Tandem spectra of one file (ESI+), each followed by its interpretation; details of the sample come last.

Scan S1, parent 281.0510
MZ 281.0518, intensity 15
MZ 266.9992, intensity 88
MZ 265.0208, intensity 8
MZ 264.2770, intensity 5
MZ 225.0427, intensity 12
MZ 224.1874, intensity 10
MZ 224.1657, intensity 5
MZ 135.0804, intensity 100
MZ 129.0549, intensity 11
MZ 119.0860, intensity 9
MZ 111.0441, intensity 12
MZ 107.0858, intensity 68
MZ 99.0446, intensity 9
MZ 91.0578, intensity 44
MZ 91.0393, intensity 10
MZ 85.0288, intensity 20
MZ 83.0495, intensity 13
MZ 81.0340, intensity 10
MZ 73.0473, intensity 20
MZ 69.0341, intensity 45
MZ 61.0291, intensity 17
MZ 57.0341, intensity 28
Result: Likely siloxane background ion. Confidence 0.95. Elutes at 5.2 min.

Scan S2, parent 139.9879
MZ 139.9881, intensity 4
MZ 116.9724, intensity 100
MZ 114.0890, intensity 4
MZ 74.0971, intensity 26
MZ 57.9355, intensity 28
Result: Likely inorganic or metal-containing ion. Confidence 0.80. Elutes at 5.5 min.

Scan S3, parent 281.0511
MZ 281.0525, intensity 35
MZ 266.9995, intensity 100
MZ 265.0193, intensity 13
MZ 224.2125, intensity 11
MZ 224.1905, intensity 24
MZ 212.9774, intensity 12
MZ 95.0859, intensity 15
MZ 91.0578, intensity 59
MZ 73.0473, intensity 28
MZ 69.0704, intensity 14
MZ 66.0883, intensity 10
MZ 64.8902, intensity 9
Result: Likely siloxane background ion. Confidence 0.95. Elutes at 5.9 min.

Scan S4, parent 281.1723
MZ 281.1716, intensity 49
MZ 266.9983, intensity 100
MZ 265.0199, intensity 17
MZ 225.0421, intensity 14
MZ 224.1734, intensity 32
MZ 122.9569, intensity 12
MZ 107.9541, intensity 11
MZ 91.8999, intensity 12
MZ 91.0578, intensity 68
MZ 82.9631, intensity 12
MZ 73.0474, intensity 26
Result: Likely siloxane background ion. Confidence 0.95. Elutes at 5.8 min.

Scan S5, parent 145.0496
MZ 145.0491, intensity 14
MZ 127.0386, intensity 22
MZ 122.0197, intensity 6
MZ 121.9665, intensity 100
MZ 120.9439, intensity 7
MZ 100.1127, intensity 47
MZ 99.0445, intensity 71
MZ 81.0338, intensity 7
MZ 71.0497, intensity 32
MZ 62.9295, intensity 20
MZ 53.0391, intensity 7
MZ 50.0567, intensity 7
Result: Ion formula C6H9O4+; adduct and structure open. Some main peaks are unassigned, so the spectrum may be mixed. Elutes at 5.1 min.

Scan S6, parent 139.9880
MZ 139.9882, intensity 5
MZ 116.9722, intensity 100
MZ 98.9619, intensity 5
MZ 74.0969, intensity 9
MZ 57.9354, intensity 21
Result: Likely inorganic or metal-containing ion. This scan alone may not settle the call. Confidence 0.78. Elutes at 5.8 min.

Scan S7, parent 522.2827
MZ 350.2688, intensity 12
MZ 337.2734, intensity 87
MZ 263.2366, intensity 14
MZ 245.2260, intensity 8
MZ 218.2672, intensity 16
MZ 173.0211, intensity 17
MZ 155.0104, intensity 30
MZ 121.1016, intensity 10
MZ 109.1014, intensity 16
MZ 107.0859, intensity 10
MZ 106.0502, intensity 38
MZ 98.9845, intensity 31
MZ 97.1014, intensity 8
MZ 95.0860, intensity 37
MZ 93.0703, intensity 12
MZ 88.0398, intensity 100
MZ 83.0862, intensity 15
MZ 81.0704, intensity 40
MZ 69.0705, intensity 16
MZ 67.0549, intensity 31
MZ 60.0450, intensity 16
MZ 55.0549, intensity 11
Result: Tentatively the lipid LPS 18:2 (C24H44NO9P, [M+H]+). Confidence 0.66. Elutes at 5.9 min.
Annotated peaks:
  350.2688: C21H36NO3+
  337.2734: C21H37O3+
  263.2366: C18H31O+
  245.2260: C18H29+
  173.0211: C3H10O6P+
  155.0104: C3H8O5P+
  121.1016: C9H13+
  109.1014: C8H13+
  107.0859: C8H11+
  106.0502: C3H8NO3+
  98.9845: H4O4P+
  97.1014: C7H13+
  95.0860: C7H11+
  93.0703: C7H9+
  88.0398: C3H6NO2+
  83.0862: C6H11+
  81.0704: C6H9+
  69.0705: C5H9+
  67.0549: C5H7+
  60.0450: C2H6NO+
  55.0549: C4H7+

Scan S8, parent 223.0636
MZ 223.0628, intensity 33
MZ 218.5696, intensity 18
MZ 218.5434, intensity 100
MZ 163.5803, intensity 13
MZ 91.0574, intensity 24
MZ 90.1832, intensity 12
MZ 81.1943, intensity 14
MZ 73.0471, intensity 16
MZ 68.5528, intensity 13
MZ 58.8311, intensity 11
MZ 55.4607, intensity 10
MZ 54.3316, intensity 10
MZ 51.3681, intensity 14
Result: Likely metal adduct ion. This scan alone may not settle the call. Confidence 0.82. Elutes at 5.1 min.

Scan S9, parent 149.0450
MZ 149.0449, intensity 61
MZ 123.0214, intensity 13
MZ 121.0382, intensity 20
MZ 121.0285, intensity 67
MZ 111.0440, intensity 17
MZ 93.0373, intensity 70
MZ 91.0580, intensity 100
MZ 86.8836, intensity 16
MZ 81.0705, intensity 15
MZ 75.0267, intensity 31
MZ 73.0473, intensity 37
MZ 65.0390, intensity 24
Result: Fragments with one fitting formula: 111.0440 C6H7O2+. No formula scored well. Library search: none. Elutes at 5.8 min.

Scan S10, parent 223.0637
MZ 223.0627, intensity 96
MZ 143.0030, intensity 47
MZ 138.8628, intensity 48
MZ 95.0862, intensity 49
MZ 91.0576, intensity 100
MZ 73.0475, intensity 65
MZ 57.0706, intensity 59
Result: Likely metal adduct ion. This scan alone may not settle the call. Confidence 0.82. Elutes at 5.7 min.

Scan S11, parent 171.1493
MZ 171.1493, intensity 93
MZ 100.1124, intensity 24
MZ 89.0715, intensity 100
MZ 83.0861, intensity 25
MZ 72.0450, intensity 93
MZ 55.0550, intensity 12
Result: Likely formula C9H18N2O ([M+H]+, ion C9H19N2O+). Confidence 0.89. Elutes at 5.7 min.
Annotated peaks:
  171.1493: C9H19N2O+ precursor
  100.1124: C6H14N+
  89.0715: C3H9N2O+
  83.0861: C6H11+
  72.0450: C3H6NO+
  55.0550: C4H7+
Possible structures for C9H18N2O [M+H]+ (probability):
  3-Cyclohexyl-1,1-dimethylurea, CN(C)C(=O)NC1CCCCC1: 0.28
  something else: 0.72

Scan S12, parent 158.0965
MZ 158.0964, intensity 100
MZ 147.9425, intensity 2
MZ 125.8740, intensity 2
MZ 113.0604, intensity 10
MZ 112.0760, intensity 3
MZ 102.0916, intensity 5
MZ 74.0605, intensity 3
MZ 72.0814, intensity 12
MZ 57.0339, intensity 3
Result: Best ion formula, uncertain: C11H12N+. Possibly formed in the source. Elutes at 5.8 min.

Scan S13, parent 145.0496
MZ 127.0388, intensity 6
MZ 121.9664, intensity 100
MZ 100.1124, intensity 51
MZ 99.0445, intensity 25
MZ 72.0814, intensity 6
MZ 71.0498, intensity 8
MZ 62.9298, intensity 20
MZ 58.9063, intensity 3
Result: Ion formula C6H9O4+; adduct and structure open. Possibly formed in the source. Some main peaks are unassigned, so the spectrum may be mixed. Elutes at 5.8 min.

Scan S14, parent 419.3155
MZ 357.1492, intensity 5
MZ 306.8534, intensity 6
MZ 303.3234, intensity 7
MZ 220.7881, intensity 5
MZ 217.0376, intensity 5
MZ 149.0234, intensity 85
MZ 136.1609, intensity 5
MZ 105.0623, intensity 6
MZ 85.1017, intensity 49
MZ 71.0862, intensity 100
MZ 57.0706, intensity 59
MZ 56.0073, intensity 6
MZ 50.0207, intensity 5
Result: Likely formula C26H42O4 ([M+H]+, ion C26H43O4+). Class: Benzene and substituted derivatives. Confidence 0.96. Elutes at 5.2 min.
Annotated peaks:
  149.0234: C8H5O3+
  85.1017: C6H13+
  71.0862: C5H11+
  57.0706: C4H9+
Possible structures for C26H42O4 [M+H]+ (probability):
  Diisononyl phthalate, CC(C)CCCCCCOC(=O)c1ccccc1C(=O)OCCCCCCC(C)C: 0.30
  Bis(3,5,5-trimethylhexyl) phthalate, CC(CCOC(=O)c1ccccc1C(=O)OCCC(C)CC(C)(C)C)CC(C)(C)C: 0.05
  bis(2,4-dimethylheptyl) benzene-1,2-dicarboxylate, CCCC(C)CC(C)COC(=O)c1ccccc1C(=O)OCC(C)CC(C)CCC: 0.03
  something else: 0.62

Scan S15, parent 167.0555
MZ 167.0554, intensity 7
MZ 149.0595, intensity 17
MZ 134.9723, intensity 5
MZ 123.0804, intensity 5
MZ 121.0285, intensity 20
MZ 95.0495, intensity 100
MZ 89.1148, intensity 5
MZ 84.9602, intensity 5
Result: No formula scored well. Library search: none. Elutes at 5.1 min.

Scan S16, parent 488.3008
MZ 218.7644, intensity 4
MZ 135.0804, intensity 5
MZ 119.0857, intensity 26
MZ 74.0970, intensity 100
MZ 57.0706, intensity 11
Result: Best ion formula, uncertain: C28H42NO6+. This scan alone may not settle the call. Confidence 0.85. Elutes at 5.2 min.
Annotated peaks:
  135.0804: C9H11O+
  119.0857: C9H11+
  74.0970: C4H12N+
  57.0706: C4H9+

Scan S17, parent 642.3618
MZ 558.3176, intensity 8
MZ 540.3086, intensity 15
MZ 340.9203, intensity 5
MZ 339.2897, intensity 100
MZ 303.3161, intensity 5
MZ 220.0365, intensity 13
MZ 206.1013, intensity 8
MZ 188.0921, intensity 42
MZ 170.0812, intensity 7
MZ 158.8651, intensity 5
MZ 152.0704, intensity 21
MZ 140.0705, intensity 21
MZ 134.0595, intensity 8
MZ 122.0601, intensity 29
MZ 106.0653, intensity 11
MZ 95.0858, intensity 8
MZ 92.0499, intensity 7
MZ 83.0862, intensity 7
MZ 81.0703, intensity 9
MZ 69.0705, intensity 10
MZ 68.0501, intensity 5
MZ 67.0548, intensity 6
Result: Fragments with one fitting formula: 170.0812 C8H12NO3+, 140.0705 C7H10NO2+, 122.0601 C7H8NO+, 106.0653 C7H8N+, 95.0858 C7H11+, 92.0499 C6H6N+, 81.0703 C6H9+, 69.0705 C5H9+, 67.0548 C5H7+. No formula scored well. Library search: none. Elutes at 5.5 min.

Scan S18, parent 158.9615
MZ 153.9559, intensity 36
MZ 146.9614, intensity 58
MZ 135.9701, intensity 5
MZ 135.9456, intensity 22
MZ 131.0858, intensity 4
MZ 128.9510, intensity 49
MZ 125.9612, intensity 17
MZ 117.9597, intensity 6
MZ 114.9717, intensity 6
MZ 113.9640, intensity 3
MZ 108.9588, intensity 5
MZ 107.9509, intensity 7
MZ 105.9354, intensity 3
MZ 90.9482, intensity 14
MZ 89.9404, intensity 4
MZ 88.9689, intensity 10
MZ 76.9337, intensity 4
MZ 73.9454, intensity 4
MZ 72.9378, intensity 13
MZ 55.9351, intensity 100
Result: Likely inorganic or metal-containing ion. Confidence 0.80. Elutes at 5.3 min.

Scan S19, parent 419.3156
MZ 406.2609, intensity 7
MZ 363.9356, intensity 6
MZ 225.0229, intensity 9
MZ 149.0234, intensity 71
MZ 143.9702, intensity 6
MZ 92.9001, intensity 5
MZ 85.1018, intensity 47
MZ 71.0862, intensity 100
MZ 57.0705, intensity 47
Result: Likely formula C26H42O4 ([M+H]+, ion C26H43O4+). Class: Benzene and substituted derivatives. Confidence 0.97. Elutes at 5.7 min.
Annotated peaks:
  149.0234: C8H5O3+
  85.1018: C6H13+
  71.0862: C5H11+
  57.0705: C4H9+
Possible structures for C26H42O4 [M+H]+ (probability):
  Diisononyl phthalate, CC(C)CCCCCCOC(=O)c1ccccc1C(=O)OCCCCCCC(C)C: 0.30
  Bis(3,5,5-trimethylhexyl) phthalate, CC(CCOC(=O)c1ccccc1C(=O)OCCC(C)CC(C)(C)C)CC(C)(C)C: 0.05
  bis(2,4-dimethylheptyl) benzene-1,2-dicarboxylate, CCCC(C)CC(C)COC(=O)c1ccccc1C(=O)OCC(C)CC(C)CCC: 0.03
  something else: 0.62

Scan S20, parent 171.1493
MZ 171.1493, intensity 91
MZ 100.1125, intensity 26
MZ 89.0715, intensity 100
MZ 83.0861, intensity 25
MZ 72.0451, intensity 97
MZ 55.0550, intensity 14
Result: Likely formula C9H18N2O ([M+H]+, ion C9H19N2O+). Confidence 0.89. Elutes at 5.3 min.
Annotated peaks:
  171.1493: C9H19N2O+ precursor
  100.1125: C6H14N+
  89.0715: C3H9N2O+
  83.0861: C6H11+
  72.0451: C3H6NO+
  55.0550: C4H7+
Possible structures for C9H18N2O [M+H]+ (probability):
  3-Cyclohexyl-1,1-dimethylurea, CN(C)C(=O)NC1CCCCC1: 0.28
  something else: 0.72

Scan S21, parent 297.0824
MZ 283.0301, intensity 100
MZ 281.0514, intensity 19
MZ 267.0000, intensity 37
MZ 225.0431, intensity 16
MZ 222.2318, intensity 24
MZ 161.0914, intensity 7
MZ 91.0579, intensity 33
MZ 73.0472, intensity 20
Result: Probably not a sample metabolite as such: iron adduct ion, FeC10H25O4S+. Confidence 0.68. Elutes at 5.8 min.

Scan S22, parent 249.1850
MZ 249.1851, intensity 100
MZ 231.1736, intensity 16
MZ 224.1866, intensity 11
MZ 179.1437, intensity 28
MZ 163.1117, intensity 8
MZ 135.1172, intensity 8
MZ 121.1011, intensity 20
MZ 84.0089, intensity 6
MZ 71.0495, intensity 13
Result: Likely formula C16H24O2 ([M+H]+, ion C16H25O2+). Confidence 0.85. Elutes at 5.3 min.
Annotated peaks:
  249.1851: C16H25O2+ precursor
  179.1437: C12H19O+
  163.1117: C11H15O+
  135.1172: C10H15+
  121.1011: C9H13+
  71.0495: C4H7O+

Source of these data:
The study covers: Botrytis cinerea, Bacillus subtilis
Acquired on: Q Exactive HF
Study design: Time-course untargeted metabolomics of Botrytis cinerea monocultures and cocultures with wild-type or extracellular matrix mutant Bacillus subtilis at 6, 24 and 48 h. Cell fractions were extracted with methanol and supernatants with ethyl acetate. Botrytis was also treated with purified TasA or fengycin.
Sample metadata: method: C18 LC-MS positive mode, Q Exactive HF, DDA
Project: Botrytis-Bacillus - Interaction
MassIVE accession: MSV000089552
